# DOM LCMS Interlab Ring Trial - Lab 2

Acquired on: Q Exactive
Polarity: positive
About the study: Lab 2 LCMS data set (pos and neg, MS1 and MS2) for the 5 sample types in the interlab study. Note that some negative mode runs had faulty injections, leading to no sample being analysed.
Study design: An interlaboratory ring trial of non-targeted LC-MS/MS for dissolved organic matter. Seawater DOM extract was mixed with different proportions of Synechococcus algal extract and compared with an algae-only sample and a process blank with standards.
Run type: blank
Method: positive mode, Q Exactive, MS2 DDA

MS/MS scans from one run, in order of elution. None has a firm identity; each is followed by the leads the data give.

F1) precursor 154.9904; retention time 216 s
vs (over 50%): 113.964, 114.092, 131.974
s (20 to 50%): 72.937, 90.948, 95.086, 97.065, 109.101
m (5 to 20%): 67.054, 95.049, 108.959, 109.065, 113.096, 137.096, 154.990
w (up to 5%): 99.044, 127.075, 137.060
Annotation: Likely iron adduct ion: FeC4H7N2O+. Confidence 0.92.

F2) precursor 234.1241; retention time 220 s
vs (over 50%): 217.095, 234.124 [C12H16N3O2+ precursor]
s (20 to 50%): 69.070 [C5H9+], 86.097 [C5H12N+], 97.065 [C6H9O+], 149.034 [C7H5N2O2+], 157.086
m (5 to 20%): 111.044 [C6H7O2+], 111.081 [C7H11O+], 139.075 [C8H11O2+], 153.091 [C9H13O2+], 155.070, 173.081, 173.107 [C11H13N2+], 181.087, 193.131, 199.099, 199.133
Annotation: Best ion formula, uncertain: C12H16N3O2+. Confidence 0.64.

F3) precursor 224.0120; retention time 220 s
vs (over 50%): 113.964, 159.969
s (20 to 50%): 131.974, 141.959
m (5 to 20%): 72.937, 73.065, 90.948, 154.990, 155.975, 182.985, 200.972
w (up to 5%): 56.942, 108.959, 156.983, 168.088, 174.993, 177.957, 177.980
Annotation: Reads as inorganic or metal-containing ion. Confidence 0.80.

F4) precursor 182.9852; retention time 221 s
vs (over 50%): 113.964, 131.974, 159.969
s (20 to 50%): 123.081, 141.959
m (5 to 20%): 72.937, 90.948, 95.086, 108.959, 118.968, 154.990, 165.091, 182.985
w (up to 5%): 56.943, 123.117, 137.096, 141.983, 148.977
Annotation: Reads as inorganic or metal-containing ion. A better scan would help confirm this. Confidence 0.78.

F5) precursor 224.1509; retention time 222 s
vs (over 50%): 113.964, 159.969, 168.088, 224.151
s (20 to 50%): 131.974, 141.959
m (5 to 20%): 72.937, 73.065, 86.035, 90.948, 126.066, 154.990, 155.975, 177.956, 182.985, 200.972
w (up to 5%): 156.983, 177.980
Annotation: C10H18N5O+; most likely C10H17N5O as [M+H]+. No structure assigned. Some main peaks are unassigned, so the spectrum may be mixed.

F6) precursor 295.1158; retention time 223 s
vs (over 50%): 295.116 [C13H20NaO6+ precursor]
m (5 to 20%): 90.977, 123.042 [C5H8NaO2+], 207.099 [C10H16NaO3+], 235.130, 237.111 [C11H18NaO4+]
w (up to 5%): 109.102 [C8H13+], 123.081, 131.086 [C10H11+], 149.024 [C8H5O3+], 181.084 [C8H14NaO3+], 195.099 [C9H16NaO3+], 221.114, 231.775, 249.110 [C12H18NaO4+], 251.303
Annotation: Best ion formula, uncertain: C13H20NaO6+. A better scan would help confirm this. Confidence 0.79.

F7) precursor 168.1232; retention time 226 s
vs (over 50%): 89.060 [C4H9O2+ (*CCOCCO)], 151.097 [C6H15O4+]
m (5 to 20%): 107.071 [C4H11O3+ (*OCCOCCO)], 133.086 [C6H13O3+]
w (up to 5%): 84.960, 102.971, 109.065, 120.981, 126.955, 127.075, 130.086, 144.966, 144.983, 150.054
Annotation: Likely Triethylene glycol, OCCOCCOCCO (C6H14O4, [M+NH4]+). Likely class: Organooxygen compounds. Confidence 0.80.
Possible structures for C6H14O4 [M+NH4]+ (probability): Triethylene glycol, OCCOCCOCCO 0.80; none of these 0.20

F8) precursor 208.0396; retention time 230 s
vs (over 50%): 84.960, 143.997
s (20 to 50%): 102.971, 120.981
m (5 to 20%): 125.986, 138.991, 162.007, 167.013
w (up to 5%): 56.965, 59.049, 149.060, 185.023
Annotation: Likely calcium adduct ion: CaC7H10N3O2+. Confidence 0.80.

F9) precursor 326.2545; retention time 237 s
vs (over 50%): 59.049 [C3H7O+]
s (20 to 50%): 117.091 [C6H13O2+]
m (5 to 20%): 57.034 [C3H5O+], 175.133 [C9H19O3+], 183.101, 309.227 [C15H33O6+]
w (up to 5%): 57.070, 71.086, 85.101, 89.060, 99.081, 115.076, 121.065, 193.143, 233.176, 285.130
Annotation: [M+NH4]+ of C15H32O6; probably PPG (5), CC(O)COC(C)COC(C)COC(C)COC(C)CO or a near isomer. Likely class: Organooxygen compounds. Confidence 0.88.
Possible structures for C15H32O6 [M+NH4]+ (probability): PPG (5), CC(O)COC(C)COC(C)COC(C)COC(C)CO 0.35; OCCCOCCCOCCCOCCCOCCCO 0.09; CC(O)COCC(C)OC(C)COCC(C)OC(C)CO 0.03; none of these 0.53

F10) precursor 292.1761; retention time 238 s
vs (over 50%): 97.065 [C6H9O+], 115.076 [C6H11O2+], 251.047
s (20 to 50%): 59.049 [C3H7O+], 101.060 [C5H9O2+], 109.065 [C7H9O+], 125.060 [C7H9O2+], 131.070 [C6H11O3+], 169.086, 251.124
m (5 to 20%): 57.034 [C3H5O+], 99.045 [C5H7O2+], 107.071 [C4H11O3+], 113.060 [C6H9O2+], 123.081, 143.071 [C7H11O3+], 251.090, 257.139 [C13H21O5+]
Annotation: C13H26NO6+; most likely C13H22O6 as [M+NH4]+. No structure assigned. Confidence 0.83.

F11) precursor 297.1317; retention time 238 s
vs (over 50%): 297.131 [C13H22NaO6+ precursor]
s (20 to 50%): 209.078 [C9H14NaO4+], 250.937, 279.233
m (5 to 20%): 69.070 [C5H9+], 93.070 [C7H9+], 95.049 [C6H7O+], 107.086 [C8H11+], 109.102 [C8H13+], 123.042 [C5H8NaO2+], 123.081, 137.096, 153.090, 179.105 [C9H16NaO2+], 181.084 [C8H14NaO3+], 223.095 [C10H16NaO4+], 232.927, 256.264
Annotation: C13H22NaO6+; most likely C13H22O6 as [M+Na]+. No structure assigned. This ion alone may not settle the call. Confidence 0.81.

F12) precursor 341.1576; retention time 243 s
vs (over 50%): 341.158 [C15H26NaO7+ precursor]
m (5 to 20%): 123.042 [C5H8NaO2+], 183.062 [C7H12NaO4+], 197.079 [C8H14NaO4+], 209.079 [C9H14NaO4+], 253.141 [C12H22NaO4+], 323.147 [C15H24NaO6+]
w (up to 5%): 97.065 [C6H9O+], 115.075 [C6H11O2+], 139.036 [C5H8NaO3+], 164.109, 179.104 [C9H16NaO2+], 181.084 [C8H14NaO3+], 193.085, 197.116 [C9H18NaO3+], 235.130 [C12H20NaO3+], 237.110 [C11H18NaO4+], 323.185
Annotation: Best ion formula, uncertain: C15H26NaO7+. Confidence 0.60.

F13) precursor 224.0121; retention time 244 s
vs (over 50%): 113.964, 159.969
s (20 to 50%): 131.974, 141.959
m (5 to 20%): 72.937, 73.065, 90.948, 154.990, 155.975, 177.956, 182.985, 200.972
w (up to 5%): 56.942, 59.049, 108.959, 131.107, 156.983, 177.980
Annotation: Reads as inorganic or metal-containing ion. Confidence 0.80.

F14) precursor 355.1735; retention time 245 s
vs (over 50%): 355.174 [C16H28NaO7+ precursor]
s (20 to 50%): 197.078 [C8H14NaO4+], 209.078 [C9H14NaO4+]
m (5 to 20%): 123.042 [C5H8NaO2+], 125.021 [C4H6NaO3+], 181.083 [C8H14NaO3+], 183.063 [C7H12NaO4+], 223.095 [C10H16NaO4+], 267.121 [C12H20NaO5+], 308.901
w (up to 5%): 81.070 [C6H9+], 123.080, 179.105 [C9H16NaO2+], 235.096 [C13H15O4+], 253.177 [C13H26NaO3+], 293.098, 302.911, 331.918
Annotation: C16H28NaO7+; most likely C16H28O7 as [M+Na]+. No structure assigned. Confidence 0.83.

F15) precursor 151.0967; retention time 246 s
vs (over 50%): 89.060 [C4H9O2+]
m (5 to 20%): 87.004, 100.025, 107.071 [C4H11O3+], 123.081, 128.019, 146.030
w (up to 5%): 93.070, 95.086, 96.010, 105.004, 109.065, 110.020, 118.035, 130.086, 131.974, 133.086, 151.097 [C6H15O4+ precursor]
Annotation: Tentatively Triethylene glycol, OCCOCCOCCO (C6H14O4, [M+H]+). Likely class: Organooxygen compounds. Confidence 0.53.
Possible structures for C6H14O4 [M+H]+ (probability): Triethylene glycol, OCCOCCOCCO 0.53; none of these 0.47

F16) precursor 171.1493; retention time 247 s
vs (over 50%): 89.071 [C3H9N2O+], 171.149 [C9H19N2O+ precursor]
s (20 to 50%): 72.044 [C3H6NO+]
m (5 to 20%): 83.086 [C6H11+]
w (up to 5%): 55.055 [C4H7+], 69.070, 74.024, 88.953, 93.070, 97.065, 107.086, 111.044, 111.081 [C7H11O+], 125.096, 130.086, 135.081, 148.027, 153.091
Annotation: Tentatively 3-Cyclohexyl-1,1-dimethylurea, CN(C)C(=O)NC1CCCCC1 or a related isomer (C9H18N2O, [M+H]+). Confidence 0.57.
Possible structures for C9H18N2O [M+H]+ (probability): 3-Cyclohexyl-1,1-dimethylurea, CN(C)C(=O)NC1CCCCC1 0.33; none of these 0.67

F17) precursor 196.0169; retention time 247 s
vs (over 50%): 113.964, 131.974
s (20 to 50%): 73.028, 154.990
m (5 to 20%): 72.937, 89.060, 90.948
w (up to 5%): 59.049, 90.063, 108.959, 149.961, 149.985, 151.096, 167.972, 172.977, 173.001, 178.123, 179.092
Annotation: Reads as inorganic or metal-containing ion. Confidence 0.80.

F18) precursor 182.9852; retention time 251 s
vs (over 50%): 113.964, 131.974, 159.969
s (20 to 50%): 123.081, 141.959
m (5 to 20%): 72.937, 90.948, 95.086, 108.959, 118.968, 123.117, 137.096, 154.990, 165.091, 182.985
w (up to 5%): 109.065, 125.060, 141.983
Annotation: Losses from the precursor: CO to 154.990. No formula scored well. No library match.

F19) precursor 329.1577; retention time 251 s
vs (over 50%): 329.158 [C14H26NaO7+ precursor]
m (5 to 20%): 98.985, 123.042 [C5H8NaO2+], 137.057 [C6H10NaO2+], 181.084 [C8H14NaO3+], 183.063 [C7H12NaO4+], 197.078 [C8H14NaO4+], 255.121 [C11H20NaO5+]
w (up to 5%): 80.023, 95.047 [C4H8NaO+], 97.065 [C6H9O+], 101.060 [C5H9O2+], 138.065, 226.895, 239.089 [C10H16NaO5+], 264.873, 269.137 [C12H22NaO5+], 282.884
Annotation: C14H26NaO7+; most likely C14H26O7 as [M+Na]+. No structure assigned. Confidence 0.75.

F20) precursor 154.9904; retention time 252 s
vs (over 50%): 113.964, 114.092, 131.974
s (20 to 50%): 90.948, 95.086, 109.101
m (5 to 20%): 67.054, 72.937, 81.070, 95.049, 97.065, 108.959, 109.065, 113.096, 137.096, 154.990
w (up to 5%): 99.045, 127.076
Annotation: Likely iron adduct ion: FeC4H7N2O+. Confidence 0.92.

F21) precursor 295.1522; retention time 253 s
vs (over 50%): 295.152 [C14H24NaO5+ precursor]
m (5 to 20%): 123.042 [C5H8NaO2+], 235.131 [C12H20NaO3+], 237.110 [C11H18NaO4+]
w (up to 5%): 59.049 [C3H7O+], 81.070 [C6H9+], 90.977, 109.101 [C8H13+], 123.080, 137.058 [C6H10NaO2+], 155.107 [C9H15O2+], 181.084 [C8H14NaO3+], 195.099 [C9H16NaO3+], 207.099 [C10H16NaO3+], 217.125, 219.101, 221.115 [C11H18NaO3+], 277.140 [C14H22NaO4+]
Annotation: Best ion formula, uncertain: C14H24NaO5+. Confidence 0.73.

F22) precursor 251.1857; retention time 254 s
vs (over 50%): 59.049 [C3H7O+]
s (20 to 50%): 117.091 [C6H13O2+]
m (5 to 20%): 57.034 [C3H5O+]
w (up to 5%): 99.081, 135.102, 175.133, 193.083, 251.185 [C12H27O5+ precursor]
Annotation: Tentatively Tetrapropylene glycol, CC(O)COC(C)COC(C)COC(C)CO or a related isomer (C12H26O5, [M+H]+). Likely class: Organooxygen compounds. Confidence 0.51.
Possible structures for C12H26O5 [M+H]+ (probability): Tetrapropylene glycol, CC(O)COC(C)COC(C)COC(C)CO 0.33; CC(O)COCC(C)OC(C)COCC(C)O 0.07; 1-[2-[2-(2-hydroxypropoxy)propoxy]propoxy]propan-2-ol, CC(O)COCC(C)OCC(C)OCC(C)O 0.06; 3-[3-[3-(3-hydroxypropoxy)propoxy]propoxy]propan-1-ol, OCCCOCCCOCCCOCCCO 0.04; none of these 0.50

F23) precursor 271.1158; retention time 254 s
vs (over 50%): 271.115 [C11H20NaO6+ precursor]
s (20 to 50%): 197.078 [C8H14NaO4+]
m (5 to 20%): 81.070 [C6H9+], 95.086 [C7H11+], 97.065 [C6H9O+], 101.060 [C5H9O2+], 109.065 [C7H9O+], 111.081 [C7H11O+], 113.060 [C6H9O2+], 115.075 [C6H11O2+], 123.042 [C5H8NaO2+], 123.081, 125.021 [C4H6NaO3+], 135.080 [C9H11O+], 137.057 [C6H10NaO2+], 155.070 [C8H11O3+], 195.102 [C11H15O3+], 253.144
Annotation: Best ion formula, uncertain: C11H20NaO6+. This spectrum alone may not be enough to confirm it. Confidence 0.69.

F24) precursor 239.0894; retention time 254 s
vs (over 50%): 239.089 [C10H16NaO5+ precursor]
s (20 to 50%): 123.081
m (5 to 20%): 89.060 [C4H9O2+], 95.086 [C7H11+], 101.060 [C5H9O2+], 107.086 [C8H11+], 109.065 [C7H9O+], 121.101, 133.086 [C6H13O3+], 137.096, 163.112, 179.107, 181.085, 193.123
w (up to 5%): 81.070 [C6H9+], 93.070 [C7H9+], 165.090 [C8H14NaO2+], 181.122
Annotation: Best ion formula, uncertain: C10H16NaO5+. This spectrum alone may not be enough to confirm it. Confidence 0.70.

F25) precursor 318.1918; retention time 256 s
vs (over 50%): 97.065 [C6H9O+], 99.044 [C5H7O2+], 101.060 [C5H9O2+], 115.076 [C6H11O2+]
s (20 to 50%): 123.081, 137.096, 157.086 [C8H13O3+], 169.086 [C9H13O3+], 277.105, 283.153, 318.190 [C15H28NO6+ precursor]
m (5 to 20%): 95.086 [C7H11+], 109.065 [C7H9O+], 111.045 [C6H7O2+], 113.060 [C6H9O2+], 125.060 [C7H9O2+], 155.106 [C9H15O2+], 225.113 [C12H17O4+]
Annotation: C15H28NO6+; most likely C15H24O6 as [M+NH4]+. No structure assigned. Confidence 0.87.
